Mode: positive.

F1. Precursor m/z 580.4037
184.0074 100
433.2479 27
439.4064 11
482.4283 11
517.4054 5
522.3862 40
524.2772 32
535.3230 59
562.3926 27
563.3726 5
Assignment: Mass differences fit H2O to 562.3926, H3PO4 to 482.4283. Retention time: 16.8 min.

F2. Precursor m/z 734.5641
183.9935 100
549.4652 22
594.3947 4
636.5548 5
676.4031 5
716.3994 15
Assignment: Tentative composition C40H81NO8P+. Retention time: 16.9 min.

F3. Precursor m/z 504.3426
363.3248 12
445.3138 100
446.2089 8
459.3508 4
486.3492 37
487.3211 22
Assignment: The ion is C26H51NO6P+. This scan alone may not settle the call. Retention time: 16.9 min.

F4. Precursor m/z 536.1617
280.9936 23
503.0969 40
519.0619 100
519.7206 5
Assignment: Reads as siloxane background ion. This scan alone may not settle the call. (p = 0.93). Retention time: 17.0 min.

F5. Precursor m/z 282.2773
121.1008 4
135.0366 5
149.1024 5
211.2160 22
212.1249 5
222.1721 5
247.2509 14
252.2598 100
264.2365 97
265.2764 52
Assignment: Tentative composition C18H36NO+. Much of the strong signal is not assigned to this ion. Retention time: 17.1 min.

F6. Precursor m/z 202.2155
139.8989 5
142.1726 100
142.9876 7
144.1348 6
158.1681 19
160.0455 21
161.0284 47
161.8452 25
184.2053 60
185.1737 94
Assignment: Tentative composition C12H28NO+. Much of the strong signal is not assigned to this ion. Retention time: 17.3 min.

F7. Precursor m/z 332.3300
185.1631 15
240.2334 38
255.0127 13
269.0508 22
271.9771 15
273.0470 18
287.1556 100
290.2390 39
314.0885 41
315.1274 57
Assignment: The ion is C23H42N+. This scan alone may not settle the call. Much of the strong signal is not assigned to this ion. Retention time: 17.3 min.

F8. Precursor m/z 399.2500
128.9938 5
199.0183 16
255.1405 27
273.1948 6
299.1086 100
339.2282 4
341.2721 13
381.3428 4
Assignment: The ion is C18H40O7P+. This scan alone may not settle the call. Much of the strong signal is not assigned to this ion. Retention time: 17.3 min.

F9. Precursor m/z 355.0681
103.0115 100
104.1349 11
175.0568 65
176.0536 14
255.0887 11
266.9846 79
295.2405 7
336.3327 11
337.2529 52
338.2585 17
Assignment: Reads as siloxane background ion. This scan alone may not settle the call. (p = 0.93). Retention time: 17.5 min.

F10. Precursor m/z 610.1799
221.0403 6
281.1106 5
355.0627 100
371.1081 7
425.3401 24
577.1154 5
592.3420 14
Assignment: Reads as siloxane background ion. This scan alone may not settle the call. (p = 0.93). Retention time: 18.0 min.

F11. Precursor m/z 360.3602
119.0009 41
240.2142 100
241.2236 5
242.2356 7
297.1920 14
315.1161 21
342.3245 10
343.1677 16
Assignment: Tentative composition C25H46N+. Much of the strong signal is not assigned to this ion. Retention time: 18.1 min.

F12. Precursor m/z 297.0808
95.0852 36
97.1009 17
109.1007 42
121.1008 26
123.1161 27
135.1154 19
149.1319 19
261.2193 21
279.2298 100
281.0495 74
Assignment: By mass alone: 97.1009 C7H13+, 95.0852 C7H11+. Retention time: 18.2 min.

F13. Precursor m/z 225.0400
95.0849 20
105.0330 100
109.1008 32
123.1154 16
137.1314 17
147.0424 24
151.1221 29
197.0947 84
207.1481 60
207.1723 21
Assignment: Unknown. Retention time: 18.4 min.

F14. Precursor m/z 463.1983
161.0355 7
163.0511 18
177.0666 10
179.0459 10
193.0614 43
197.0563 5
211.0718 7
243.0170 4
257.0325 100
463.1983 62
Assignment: Ranked ion formulas (unconfirmed): C21H37O7P2+, score 0.16. Retention time: 18.6 min.

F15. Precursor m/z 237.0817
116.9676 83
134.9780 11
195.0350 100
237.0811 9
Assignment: Probably not a sample metabolite as such: calcium adduct ion, CaC8H21O3S+. (p = 0.93). Retention time: 18.7 min.

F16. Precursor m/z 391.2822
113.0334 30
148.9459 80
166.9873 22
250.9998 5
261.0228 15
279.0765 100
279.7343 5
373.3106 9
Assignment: Tentative composition C24H39O4+. This scan alone may not settle the call. Much of the strong signal is not assigned to this ion. Retention time: 18.9 min.

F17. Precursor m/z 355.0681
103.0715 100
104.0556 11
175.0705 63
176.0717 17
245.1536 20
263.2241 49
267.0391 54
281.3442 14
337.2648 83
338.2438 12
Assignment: Reads as siloxane background ion. This scan alone may not settle the call. (p = 0.93). Retention time: 18.9 min.

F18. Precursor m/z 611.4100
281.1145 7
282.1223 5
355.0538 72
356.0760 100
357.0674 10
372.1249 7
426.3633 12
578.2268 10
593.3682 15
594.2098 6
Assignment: Reads as siloxane background ion. This scan alone may not settle the call. (p = 0.93). Retention time: 19.2 min.

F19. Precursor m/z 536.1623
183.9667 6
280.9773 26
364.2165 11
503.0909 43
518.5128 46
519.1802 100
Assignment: Reads as siloxane background ion. This scan alone may not settle the call. (p = 0.93). Retention time: 19.3 min.

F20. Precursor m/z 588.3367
100.1117 3 [C6H14N+]
152.0057 32 [C3H3N3NaO3+]
219.1729 24 [C15H23O+]
241.1549 8 [C15H22NaO+]
370.1716 57 [C18H25N3NaO4+]
588.3370 100 [precursor]
Assignment: [M+Na]+ of C33H47N3O5; best candidate, uncertain: CC(C)(C)c1cc(Cn2c(=O)[nH]c(=O)n(Cc3cc(C(C)(C)C)c(O)c(C(C)(C)C)c3)c2=O)cc(C(C)(C)C)c1O. (p = 0.64). Retention time: 19.3 min.
Structure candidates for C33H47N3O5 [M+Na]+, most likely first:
- 0.64 CC(C)(C)c1cc(Cn2c(=O)[nH]c(=O)n(Cc3cc(C(C)(C)C)c(O)c(C(C)(C)C)c3)c2=O)cc(C(C)(C)C)c1O
- 0.36 other

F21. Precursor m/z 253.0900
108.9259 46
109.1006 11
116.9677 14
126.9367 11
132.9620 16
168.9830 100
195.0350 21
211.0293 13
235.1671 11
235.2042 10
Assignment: By mass alone: 109.1006 C8H13+. Retention time: 19.3 min.

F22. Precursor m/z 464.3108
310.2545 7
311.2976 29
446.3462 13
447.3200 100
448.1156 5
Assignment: The ion is C23H47NO6P+. This scan alone may not settle the call. Much of the strong signal is not assigned to this ion. Retention time: 19.4 min.

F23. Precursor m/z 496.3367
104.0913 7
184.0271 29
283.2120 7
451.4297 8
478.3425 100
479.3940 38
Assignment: Tentative composition C24H51NO7P+. Much of the strong signal is not assigned to this ion. Retention time: 20.2 min.

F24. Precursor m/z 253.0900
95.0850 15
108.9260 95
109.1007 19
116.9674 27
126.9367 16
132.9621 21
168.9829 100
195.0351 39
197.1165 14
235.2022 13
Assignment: By mass alone: 109.1007 C8H13+, 95.0850 C7H11+. Retention time: 20.5 min.

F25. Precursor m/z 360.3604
91.0539 17 [C7H7+]
119.0850 3 [C9H11+]
268.2986 30 [C18H38N+ loss of C7H8]
360.3607 100 [precursor]
Assignment: [M]+ of C25H46N; a weak lead is Cetalkonium, CCCCCCCCCCCCCCCC[N+](C)(C)Cc1ccccc1 or something close to it. Class: Benzene and substituted derivatives. (p = 0.64). Retention time: 21.0 min.
Structure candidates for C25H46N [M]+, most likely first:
- 0.64 Cetalkonium, CCCCCCCCCCCCCCCC[N+](C)(C)Cc1ccccc1
- 0.36 other

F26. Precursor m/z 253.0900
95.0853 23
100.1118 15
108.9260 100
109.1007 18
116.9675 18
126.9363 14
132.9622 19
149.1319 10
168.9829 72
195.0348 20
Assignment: By mass alone: 149.1319 C11H17+, 109.1007 C8H13+, 95.0853 C7H11+. Retention time: 21.5 min.

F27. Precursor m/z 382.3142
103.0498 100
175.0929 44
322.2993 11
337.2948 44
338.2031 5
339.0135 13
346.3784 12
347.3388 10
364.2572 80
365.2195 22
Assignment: Mass differences fit CH3NO to 337.2948. By mass alone: 103.0498 C3H7N2O2+. Retention time: 21.6 min.

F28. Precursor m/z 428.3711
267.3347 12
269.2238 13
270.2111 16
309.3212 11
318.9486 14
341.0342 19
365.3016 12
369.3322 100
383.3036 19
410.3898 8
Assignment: Tentative composition C25H50NO4+. Much of the strong signal is not assigned to this ion. Retention time: 21.7 min.

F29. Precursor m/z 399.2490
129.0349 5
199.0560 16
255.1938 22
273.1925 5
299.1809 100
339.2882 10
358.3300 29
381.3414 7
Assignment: The ion is C18H40O7P+. This scan alone may not settle the call. Much of the strong signal is not assigned to this ion. Retention time: 21.9 min.

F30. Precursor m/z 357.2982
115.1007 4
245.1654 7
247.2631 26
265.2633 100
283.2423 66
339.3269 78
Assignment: The ion is C21H41O4+. This scan alone may not settle the call. Much of the strong signal is not assigned to this ion. Retention time: 21.9 min.

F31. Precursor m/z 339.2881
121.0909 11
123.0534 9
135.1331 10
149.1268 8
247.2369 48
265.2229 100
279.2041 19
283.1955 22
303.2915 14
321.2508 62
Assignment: The ion is C21H39O3+. This scan alone may not settle the call. Much of the strong signal is not assigned to this ion. Retention time: 22.0 min.

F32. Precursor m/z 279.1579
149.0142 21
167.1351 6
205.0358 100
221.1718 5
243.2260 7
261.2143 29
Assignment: The ion is C16H23O4+. This scan alone may not settle the call. Much of the strong signal is not assigned to this ion. Retention time: 22.0 min.

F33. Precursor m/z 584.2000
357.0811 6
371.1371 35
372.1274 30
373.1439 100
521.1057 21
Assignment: Ranked ion formulas (unconfirmed): C27H35N3NaO8S+, score 0.25. Retention time: 22.0 min.

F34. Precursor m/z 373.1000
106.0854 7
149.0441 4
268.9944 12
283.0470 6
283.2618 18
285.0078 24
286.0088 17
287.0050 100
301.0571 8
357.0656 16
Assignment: By mass alone: 106.0854 C4H12NO2+. Ranked ion formulas (unconfirmed): C18H17N2O7+, score 0.19. Retention time: 22.3 min.

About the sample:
Organism or sample type: Mus musculus
Instrument: LTQ Orbitrap Velos
Run details: material: lung; time: 2 days; method: lipidomics LC-MS/MS positive mode, LTQ Orbitrap Velos
Dataset: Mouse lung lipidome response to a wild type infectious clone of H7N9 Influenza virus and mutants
